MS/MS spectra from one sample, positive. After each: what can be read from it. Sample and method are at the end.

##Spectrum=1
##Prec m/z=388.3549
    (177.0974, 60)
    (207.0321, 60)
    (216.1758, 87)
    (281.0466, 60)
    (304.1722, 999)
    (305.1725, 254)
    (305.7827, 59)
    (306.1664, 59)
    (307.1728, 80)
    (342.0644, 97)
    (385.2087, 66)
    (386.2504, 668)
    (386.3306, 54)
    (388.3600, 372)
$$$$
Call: Tentative composition C26H46NO+. This scan alone may not settle the call. Much of the strong signal is not assigned to this ion. Retention 9.7 min.

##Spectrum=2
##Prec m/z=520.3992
    (190.1250, 49)
    (191.1123, 95)
    (204.1414, 31)
    (208.1363, 43)
    (209.0842, 30)
    (209.1154, 110)
    (215.1228, 41)
    (232.1293, 138)
    (250.1427, 999) "C14H20NO3+"
    (251.0457, 204)
    (251.1461, 166)
    (252.0520, 36)
    (278.1379, 229) "C15H20NO4+"
    (296.1484, 322) "C15H22NO5+"
    (297.1594, 52)
    (366.3749, 35)
    (408.2763, 143)
    (520.3971, 115) "precursor"
$$$$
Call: Tentative composition C31H54NO5+. This scan alone may not settle the call. (p = 0.74). Retention 9.7 min.

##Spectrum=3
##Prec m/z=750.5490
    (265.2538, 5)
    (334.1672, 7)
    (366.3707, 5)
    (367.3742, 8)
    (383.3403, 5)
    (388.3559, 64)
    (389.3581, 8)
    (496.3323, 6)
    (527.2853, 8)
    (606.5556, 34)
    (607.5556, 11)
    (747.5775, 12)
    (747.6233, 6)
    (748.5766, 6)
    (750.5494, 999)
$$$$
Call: Tentative composition C41H77NNaO9+. Another ion of the same compound would help confirm this. (p = 0.65). Retention 9.7 min.

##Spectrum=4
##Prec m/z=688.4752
    (244.1369, 18)
    (251.0913, 84) "C13H15O5+"
    (306.1320, 36)
    (308.1498, 90) "C16H22NO5+"
    (309.1500, 32)
    (404.2007, 27)
    (516.3288, 63) "C28H47NNaO6+"
    (517.3401, 20)
    (574.3450, 21) "C31H51NaO8+•"
    (575.4921, 30) "C36H65NO4+•"
    (576.3491, 78) "C30H51NNaO8+"
    (610.4623, 18)
    (628.4575, 201) "C38H62NO6+"
    (629.4556, 61)
    (630.4522, 18)
    (685.4451, 19)
    (686.4522, 115)
    (688.4750, 999) "precursor"
$$$$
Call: Tentative composition C38H67NNaO8+. This scan alone may not settle the call. (p = 0.78). Retention 9.7 min.

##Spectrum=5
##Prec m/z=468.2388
    (174.1058, 31)
    (175.1145, 75)
    (189.1268, 999) "C13H17O+"
    (190.1299, 57)
    (245.1907, 37)
    (300.0497, 56) "C15H10NO6+"
    (301.2546, 37)
    (356.1135, 142) "C19H18NO6+"
    (358.1055, 33)
    (412.1745, 623) "C23H26NO6+"
    (413.1787, 139)
    (414.1743, 74)
    (468.2394, 46) "precursor"
$$$$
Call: Tentative composition C27H34NO6+. This scan alone may not settle the call. (p = 0.61). Retention 9.8 min.

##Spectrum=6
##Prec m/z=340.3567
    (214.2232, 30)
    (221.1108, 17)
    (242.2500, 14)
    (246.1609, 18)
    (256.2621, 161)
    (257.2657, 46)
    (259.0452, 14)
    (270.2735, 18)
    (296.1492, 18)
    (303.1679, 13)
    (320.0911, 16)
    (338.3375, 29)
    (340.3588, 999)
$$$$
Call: Tentative composition C22H46NO+. This scan alone may not settle the call. Retention 9.8 min.

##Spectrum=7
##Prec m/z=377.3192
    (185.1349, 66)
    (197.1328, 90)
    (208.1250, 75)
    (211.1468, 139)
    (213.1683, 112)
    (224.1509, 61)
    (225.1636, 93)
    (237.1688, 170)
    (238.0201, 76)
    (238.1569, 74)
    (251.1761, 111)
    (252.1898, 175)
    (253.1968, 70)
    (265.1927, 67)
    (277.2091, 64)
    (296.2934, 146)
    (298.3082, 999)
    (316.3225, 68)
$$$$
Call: Tentative composition C28H41+. This scan alone may not settle the call. Much of the strong signal is not assigned to this ion. Retention 9.8 min.

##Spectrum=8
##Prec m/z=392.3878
    (312.3248, 999) "C20H42NO+"
    (313.3282, 146)
    (392.3869, 131) "precursor"
$$$$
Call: Tentative composition C26H50NO+. This scan alone may not settle the call. (p = 0.80). Retention 9.8 min.

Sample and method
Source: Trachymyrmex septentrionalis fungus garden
MS platform: maXis
Study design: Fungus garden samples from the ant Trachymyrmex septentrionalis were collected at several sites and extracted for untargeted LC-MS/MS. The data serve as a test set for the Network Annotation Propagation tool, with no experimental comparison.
Extract: dichloromethane/methanol
Method: C18 reversed phase, ESI, maXis Q-TOF
Material: fungus garden
Data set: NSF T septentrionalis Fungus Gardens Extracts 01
